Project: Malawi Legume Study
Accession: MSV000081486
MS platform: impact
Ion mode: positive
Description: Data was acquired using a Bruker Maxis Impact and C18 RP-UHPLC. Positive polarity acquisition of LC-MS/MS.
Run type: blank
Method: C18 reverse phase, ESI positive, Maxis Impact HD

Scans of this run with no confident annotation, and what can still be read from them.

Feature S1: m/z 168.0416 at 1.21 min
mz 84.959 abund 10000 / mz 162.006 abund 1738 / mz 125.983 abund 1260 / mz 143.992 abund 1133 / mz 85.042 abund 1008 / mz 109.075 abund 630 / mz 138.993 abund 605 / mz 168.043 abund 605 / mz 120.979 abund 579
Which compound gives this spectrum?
Best ion formula, uncertain: C9H7NNaO+. This ion alone may not settle the call. Much of the strong signal is not assigned to this ion.

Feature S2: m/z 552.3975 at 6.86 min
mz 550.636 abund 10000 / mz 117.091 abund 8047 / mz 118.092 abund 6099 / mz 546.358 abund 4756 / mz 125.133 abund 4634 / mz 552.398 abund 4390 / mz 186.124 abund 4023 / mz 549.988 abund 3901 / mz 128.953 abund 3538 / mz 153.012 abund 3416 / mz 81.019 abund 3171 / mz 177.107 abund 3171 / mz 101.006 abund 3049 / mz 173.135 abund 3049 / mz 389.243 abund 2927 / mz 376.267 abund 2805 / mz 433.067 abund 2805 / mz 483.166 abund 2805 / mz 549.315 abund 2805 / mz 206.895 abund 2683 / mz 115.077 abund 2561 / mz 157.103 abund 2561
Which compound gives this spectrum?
Small ions: 125.133 C9H17+. Formula: undetermined. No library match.

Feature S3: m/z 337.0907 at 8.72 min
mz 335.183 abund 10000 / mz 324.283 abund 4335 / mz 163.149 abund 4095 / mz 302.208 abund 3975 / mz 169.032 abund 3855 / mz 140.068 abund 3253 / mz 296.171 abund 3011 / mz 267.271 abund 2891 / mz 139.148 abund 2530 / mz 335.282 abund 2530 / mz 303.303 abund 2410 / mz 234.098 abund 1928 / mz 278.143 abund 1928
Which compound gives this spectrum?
Formula: undetermined. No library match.

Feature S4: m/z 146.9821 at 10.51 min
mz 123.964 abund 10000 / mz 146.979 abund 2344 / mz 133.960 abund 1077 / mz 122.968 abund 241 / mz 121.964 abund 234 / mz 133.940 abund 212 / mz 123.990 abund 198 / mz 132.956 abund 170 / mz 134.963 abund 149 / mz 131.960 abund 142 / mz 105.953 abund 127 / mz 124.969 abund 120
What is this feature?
Likely inorganic or metal-containing ion.
